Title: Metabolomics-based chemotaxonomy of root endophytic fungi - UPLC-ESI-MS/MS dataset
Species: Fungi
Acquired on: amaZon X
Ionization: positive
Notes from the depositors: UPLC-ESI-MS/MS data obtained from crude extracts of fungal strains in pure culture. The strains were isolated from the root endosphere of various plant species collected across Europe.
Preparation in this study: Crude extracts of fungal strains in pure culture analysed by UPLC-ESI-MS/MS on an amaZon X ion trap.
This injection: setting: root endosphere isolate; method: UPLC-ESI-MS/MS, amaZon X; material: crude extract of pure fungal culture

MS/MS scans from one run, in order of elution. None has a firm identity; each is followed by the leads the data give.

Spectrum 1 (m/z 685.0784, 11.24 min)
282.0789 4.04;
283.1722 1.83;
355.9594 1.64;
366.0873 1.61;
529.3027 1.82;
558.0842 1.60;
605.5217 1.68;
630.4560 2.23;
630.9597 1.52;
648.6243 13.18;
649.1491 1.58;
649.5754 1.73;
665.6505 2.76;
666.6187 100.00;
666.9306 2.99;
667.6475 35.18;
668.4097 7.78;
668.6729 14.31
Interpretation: Likely inorganic or metal-containing ion. Confidence 0.65.

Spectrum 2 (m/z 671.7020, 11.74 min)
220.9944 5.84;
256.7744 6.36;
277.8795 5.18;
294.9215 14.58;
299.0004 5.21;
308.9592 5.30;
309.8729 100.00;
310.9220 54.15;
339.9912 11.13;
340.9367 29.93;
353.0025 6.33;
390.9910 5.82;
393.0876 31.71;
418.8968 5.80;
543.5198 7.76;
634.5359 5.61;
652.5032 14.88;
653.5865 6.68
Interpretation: Likely inorganic or metal-containing ion. Confidence 0.65.

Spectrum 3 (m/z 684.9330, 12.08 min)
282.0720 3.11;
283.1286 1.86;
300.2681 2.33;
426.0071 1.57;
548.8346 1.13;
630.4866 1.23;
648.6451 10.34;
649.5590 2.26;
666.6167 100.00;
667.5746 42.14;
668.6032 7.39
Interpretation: Likely inorganic or metal-containing ion. Confidence 0.65.

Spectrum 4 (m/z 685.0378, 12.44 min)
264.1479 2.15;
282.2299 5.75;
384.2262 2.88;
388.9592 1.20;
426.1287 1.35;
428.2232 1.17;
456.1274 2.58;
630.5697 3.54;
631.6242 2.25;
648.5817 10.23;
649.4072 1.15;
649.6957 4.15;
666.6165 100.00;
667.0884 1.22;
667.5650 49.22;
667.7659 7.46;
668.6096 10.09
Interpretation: Likely inorganic or metal-containing ion. Confidence 0.65.

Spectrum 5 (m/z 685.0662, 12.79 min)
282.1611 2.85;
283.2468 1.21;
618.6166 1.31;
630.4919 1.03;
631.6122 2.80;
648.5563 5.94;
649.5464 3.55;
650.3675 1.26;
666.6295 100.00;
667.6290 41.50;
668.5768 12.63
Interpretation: Likely inorganic or metal-containing ion. Confidence 0.80.
